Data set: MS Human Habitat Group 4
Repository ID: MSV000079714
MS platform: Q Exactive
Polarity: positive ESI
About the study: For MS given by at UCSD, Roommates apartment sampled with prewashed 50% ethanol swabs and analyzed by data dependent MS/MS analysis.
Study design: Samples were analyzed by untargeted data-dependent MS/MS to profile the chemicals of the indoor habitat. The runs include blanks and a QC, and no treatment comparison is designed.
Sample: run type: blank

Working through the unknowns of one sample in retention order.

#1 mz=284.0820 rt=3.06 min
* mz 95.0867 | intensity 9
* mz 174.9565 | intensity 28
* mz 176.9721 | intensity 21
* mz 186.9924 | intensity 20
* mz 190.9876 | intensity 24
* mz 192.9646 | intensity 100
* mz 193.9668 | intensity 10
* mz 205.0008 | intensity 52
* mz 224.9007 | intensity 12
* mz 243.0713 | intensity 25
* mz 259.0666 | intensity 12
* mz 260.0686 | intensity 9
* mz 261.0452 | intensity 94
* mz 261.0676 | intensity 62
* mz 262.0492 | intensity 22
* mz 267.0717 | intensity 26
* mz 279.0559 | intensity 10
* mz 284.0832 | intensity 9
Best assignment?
No confident match or formula.

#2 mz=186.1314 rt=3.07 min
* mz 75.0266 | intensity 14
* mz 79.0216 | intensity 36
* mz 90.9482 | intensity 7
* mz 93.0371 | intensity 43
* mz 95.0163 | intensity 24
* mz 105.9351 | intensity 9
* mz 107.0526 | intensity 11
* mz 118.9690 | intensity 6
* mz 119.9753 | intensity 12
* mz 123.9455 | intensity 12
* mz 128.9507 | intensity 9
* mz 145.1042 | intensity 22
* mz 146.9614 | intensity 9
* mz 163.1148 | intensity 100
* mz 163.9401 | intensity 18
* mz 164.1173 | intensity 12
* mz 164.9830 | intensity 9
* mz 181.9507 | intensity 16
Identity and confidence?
Unknown.

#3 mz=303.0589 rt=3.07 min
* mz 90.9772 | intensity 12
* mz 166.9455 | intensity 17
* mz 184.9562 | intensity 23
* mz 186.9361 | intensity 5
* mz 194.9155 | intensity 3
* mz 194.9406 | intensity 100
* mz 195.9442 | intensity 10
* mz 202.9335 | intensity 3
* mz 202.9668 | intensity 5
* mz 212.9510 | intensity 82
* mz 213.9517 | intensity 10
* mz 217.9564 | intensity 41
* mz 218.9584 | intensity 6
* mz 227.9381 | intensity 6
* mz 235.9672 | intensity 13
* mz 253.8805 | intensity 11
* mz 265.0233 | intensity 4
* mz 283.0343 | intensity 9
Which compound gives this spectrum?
Reads as inorganic or metal-containing ion. (p = 0.80)

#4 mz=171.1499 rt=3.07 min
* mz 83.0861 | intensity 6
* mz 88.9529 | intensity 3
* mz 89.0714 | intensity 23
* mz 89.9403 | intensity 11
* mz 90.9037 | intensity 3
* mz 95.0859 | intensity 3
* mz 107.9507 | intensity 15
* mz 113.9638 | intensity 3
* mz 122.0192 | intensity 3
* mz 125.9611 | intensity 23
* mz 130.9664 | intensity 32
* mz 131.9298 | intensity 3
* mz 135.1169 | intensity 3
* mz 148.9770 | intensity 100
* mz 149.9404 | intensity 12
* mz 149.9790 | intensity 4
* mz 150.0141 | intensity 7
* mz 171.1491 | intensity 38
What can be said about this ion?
Tentative composition C9H19N2O+. This spectrum alone may not be enough to confirm it. Much of the strong signal is not assigned to this ion.

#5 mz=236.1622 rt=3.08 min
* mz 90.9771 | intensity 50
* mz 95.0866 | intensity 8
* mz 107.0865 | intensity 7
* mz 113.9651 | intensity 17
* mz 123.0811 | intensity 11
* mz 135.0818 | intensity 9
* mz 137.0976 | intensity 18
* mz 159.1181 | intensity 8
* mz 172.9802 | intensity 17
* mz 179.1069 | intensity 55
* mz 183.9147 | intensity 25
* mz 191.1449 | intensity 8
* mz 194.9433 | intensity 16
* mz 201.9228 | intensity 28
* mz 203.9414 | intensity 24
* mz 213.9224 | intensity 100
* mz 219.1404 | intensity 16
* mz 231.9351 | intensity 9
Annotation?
Reads as inorganic or metal-containing ion. (p = 0.80)

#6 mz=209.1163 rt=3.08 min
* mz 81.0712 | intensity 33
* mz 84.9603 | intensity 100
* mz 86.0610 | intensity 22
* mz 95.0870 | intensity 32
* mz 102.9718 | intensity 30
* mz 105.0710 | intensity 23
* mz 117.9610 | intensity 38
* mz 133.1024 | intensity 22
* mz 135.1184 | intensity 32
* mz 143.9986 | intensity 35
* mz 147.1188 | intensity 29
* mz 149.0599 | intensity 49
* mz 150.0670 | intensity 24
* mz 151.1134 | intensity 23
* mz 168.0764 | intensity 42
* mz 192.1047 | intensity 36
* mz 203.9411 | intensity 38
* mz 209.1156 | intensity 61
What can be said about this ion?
Ion formula C12H17O3+; adduct and structure open. This scan alone may not settle the call.

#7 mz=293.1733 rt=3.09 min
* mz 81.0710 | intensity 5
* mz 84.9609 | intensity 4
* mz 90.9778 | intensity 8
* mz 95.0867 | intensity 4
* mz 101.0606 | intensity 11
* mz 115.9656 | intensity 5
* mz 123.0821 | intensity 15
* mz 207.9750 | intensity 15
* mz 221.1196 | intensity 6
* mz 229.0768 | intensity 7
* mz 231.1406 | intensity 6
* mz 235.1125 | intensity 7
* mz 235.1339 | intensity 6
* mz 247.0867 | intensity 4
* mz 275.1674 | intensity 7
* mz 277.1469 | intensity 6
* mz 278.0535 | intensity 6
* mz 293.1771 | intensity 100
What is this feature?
Tentative composition C17H25O4+. May be an in-source fragment.

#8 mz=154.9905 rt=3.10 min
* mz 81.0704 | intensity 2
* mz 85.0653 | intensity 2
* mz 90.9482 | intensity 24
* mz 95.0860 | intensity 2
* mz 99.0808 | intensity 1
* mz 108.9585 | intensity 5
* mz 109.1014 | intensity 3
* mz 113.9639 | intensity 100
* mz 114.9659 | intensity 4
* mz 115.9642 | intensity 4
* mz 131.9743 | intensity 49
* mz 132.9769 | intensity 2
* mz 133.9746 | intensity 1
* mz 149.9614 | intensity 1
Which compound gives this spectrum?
Reads as inorganic or metal-containing ion. (p = 0.80)

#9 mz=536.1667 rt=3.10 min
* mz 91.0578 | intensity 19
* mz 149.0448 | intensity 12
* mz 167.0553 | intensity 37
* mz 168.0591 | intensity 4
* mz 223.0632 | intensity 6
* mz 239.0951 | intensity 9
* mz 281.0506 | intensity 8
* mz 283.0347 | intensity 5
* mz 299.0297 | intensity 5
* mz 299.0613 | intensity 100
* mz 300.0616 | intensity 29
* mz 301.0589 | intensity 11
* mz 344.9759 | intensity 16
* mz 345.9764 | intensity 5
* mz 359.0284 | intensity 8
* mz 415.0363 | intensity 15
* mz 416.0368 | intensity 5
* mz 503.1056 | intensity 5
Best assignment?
Reads as siloxane background ion. (p = 0.95)

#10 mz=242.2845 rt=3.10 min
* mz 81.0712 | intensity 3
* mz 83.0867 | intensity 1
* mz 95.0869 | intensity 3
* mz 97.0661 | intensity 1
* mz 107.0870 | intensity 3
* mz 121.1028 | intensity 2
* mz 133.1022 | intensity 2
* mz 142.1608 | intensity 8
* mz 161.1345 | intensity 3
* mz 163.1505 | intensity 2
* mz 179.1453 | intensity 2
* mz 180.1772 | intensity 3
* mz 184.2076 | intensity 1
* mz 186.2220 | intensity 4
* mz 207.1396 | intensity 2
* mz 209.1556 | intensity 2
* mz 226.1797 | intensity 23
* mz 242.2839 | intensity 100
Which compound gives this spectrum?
Ion formula C16H36N+; adduct and structure open.

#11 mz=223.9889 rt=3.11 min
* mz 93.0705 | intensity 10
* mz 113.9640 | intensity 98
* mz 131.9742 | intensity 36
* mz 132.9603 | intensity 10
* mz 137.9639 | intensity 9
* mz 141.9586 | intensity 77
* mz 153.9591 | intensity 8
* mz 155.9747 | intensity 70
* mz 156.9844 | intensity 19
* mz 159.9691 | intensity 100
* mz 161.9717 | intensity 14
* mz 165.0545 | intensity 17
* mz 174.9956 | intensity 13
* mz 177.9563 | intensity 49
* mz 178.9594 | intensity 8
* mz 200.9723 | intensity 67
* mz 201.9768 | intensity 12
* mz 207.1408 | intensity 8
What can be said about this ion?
Reads as inorganic or metal-containing ion. (p = 0.80)

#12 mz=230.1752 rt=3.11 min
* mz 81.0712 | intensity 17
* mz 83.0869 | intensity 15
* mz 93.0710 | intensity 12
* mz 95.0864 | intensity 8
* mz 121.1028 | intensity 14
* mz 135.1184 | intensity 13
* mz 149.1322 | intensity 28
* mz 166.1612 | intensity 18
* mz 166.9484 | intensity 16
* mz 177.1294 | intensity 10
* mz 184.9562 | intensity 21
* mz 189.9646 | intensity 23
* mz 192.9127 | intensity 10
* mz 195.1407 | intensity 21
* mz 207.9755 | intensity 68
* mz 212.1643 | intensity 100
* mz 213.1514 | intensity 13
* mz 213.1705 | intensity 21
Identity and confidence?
Ion formula C12H24NO3+; adduct and structure open.

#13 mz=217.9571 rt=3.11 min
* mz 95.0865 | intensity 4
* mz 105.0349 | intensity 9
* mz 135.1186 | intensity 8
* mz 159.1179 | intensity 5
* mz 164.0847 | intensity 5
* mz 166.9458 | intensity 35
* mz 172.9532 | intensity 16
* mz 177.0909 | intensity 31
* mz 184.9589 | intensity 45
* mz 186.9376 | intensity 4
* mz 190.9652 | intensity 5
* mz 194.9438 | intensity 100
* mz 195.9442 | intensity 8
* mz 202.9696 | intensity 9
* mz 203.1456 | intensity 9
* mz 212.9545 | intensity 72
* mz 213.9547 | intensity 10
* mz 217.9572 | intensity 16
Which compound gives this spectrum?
Reads as inorganic or metal-containing ion. (p = 0.80)

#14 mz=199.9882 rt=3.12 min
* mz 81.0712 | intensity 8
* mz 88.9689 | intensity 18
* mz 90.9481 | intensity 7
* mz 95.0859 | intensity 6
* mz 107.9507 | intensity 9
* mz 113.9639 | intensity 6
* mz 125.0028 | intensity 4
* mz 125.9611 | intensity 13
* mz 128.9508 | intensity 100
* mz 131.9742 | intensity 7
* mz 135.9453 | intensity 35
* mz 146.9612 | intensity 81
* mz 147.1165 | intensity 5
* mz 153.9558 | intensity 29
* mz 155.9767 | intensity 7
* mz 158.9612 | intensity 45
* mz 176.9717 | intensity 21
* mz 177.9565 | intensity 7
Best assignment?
Reads as inorganic or metal-containing ion. (p = 0.80)

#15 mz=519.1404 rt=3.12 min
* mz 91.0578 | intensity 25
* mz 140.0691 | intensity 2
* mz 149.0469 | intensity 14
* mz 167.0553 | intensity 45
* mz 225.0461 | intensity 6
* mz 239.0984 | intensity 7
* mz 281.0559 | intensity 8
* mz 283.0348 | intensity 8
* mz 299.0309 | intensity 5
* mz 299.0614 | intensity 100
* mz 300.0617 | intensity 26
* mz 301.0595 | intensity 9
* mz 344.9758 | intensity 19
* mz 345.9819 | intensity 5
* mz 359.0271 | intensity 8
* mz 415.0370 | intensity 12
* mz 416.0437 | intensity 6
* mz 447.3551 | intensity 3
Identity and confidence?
Reads as siloxane background ion. (p = 0.95)

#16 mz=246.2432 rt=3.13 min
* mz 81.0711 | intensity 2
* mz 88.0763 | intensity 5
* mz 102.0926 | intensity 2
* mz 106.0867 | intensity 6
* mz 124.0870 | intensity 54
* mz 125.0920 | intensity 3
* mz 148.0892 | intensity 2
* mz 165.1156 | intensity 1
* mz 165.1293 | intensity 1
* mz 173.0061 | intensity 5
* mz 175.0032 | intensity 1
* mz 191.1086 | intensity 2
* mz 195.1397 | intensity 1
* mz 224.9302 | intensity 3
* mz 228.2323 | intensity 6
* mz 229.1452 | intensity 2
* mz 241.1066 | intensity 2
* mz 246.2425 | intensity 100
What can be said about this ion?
Ion formula C14H32NO2+; adduct and structure open.

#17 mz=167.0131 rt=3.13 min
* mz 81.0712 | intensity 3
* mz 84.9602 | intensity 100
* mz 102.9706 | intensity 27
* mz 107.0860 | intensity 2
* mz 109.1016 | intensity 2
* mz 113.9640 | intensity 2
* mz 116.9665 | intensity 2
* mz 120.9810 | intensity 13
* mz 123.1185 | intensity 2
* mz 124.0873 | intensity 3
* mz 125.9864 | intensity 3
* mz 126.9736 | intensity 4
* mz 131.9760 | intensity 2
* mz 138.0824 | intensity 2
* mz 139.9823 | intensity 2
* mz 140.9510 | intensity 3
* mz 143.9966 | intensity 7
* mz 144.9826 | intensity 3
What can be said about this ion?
Reads as inorganic or metal-containing ion. (p = 0.80)

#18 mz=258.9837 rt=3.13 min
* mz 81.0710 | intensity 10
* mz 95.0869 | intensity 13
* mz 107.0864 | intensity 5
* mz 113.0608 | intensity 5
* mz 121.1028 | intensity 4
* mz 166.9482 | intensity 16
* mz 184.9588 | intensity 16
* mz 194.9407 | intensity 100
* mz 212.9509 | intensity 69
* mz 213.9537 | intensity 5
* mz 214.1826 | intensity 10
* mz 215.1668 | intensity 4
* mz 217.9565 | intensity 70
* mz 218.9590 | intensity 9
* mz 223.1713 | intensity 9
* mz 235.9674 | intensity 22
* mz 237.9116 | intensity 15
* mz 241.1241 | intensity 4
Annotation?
Reads as inorganic or metal-containing ion. (p = 0.80)

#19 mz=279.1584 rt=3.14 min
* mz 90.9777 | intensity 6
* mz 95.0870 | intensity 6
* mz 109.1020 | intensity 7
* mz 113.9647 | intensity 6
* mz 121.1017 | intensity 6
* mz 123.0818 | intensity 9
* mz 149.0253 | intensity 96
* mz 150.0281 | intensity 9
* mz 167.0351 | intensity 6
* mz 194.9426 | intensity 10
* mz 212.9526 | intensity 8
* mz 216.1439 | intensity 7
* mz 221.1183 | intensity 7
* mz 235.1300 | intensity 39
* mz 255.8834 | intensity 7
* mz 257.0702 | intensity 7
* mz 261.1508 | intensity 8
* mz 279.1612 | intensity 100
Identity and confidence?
Likely formula C16H22O4 ([M+H]+, ion C16H23O4+).

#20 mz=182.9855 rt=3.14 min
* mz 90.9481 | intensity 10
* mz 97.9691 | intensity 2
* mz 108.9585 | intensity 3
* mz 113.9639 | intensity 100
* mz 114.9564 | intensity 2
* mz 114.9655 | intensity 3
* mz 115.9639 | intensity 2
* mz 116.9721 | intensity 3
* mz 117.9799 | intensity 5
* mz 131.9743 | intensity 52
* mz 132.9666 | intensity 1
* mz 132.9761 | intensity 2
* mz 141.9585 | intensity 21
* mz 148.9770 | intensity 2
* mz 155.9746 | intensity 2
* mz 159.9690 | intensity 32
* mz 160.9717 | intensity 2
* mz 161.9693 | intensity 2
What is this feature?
Reads as inorganic or metal-containing ion. (p = 0.80)

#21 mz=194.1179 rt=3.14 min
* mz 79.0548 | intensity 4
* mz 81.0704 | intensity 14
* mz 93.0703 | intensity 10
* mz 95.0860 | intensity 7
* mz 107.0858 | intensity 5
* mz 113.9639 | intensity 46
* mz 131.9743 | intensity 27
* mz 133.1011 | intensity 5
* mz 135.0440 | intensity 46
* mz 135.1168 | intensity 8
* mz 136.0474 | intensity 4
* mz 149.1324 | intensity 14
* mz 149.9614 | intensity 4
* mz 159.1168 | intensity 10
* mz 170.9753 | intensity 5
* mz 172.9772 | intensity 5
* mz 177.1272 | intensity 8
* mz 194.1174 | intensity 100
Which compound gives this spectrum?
Ion formula C11H16NO2+; adduct and structure open.

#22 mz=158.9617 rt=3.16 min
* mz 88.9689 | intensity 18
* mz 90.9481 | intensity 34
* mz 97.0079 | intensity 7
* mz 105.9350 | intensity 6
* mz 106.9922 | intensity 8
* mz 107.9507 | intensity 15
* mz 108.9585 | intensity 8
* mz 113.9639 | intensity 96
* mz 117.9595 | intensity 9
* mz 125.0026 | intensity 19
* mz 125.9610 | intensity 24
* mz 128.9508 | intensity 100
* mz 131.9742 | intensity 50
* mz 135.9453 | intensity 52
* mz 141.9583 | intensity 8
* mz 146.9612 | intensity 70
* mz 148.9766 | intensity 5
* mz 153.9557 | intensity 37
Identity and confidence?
Reads as inorganic or metal-containing ion. (p = 0.80)

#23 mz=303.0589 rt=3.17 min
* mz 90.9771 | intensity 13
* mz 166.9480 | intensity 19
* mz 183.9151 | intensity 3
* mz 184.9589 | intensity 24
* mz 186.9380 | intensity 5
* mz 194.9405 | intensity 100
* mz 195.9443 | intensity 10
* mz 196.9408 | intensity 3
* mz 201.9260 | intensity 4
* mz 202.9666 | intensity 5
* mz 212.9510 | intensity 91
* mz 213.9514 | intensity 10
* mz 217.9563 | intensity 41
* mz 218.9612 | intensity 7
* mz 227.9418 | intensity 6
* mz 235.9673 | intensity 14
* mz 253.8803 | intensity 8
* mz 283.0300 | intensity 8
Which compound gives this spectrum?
Reads as inorganic or metal-containing ion. (p = 0.80)

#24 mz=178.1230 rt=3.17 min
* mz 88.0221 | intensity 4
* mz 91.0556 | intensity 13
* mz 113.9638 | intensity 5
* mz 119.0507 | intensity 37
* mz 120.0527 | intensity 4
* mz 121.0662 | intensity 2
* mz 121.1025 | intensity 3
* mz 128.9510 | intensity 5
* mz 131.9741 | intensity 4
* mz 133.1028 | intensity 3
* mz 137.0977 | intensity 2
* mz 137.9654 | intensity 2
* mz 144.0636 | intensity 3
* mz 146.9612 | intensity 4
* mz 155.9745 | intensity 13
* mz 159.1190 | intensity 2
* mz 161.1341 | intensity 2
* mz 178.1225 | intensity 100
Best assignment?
Ion formula C11H16NO+; adduct and structure open. This scan alone may not settle the call.

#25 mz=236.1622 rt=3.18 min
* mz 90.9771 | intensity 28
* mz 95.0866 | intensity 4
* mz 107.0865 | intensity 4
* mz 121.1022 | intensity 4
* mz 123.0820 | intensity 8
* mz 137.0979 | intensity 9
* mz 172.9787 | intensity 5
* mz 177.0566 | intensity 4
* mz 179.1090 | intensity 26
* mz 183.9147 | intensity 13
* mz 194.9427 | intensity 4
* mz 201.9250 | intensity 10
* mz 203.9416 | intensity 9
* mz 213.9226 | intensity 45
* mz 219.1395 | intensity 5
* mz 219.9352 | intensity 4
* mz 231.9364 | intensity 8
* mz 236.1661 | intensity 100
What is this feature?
Reads as inorganic or metal-containing ion. This scan alone may not settle the call. (p = 0.78)
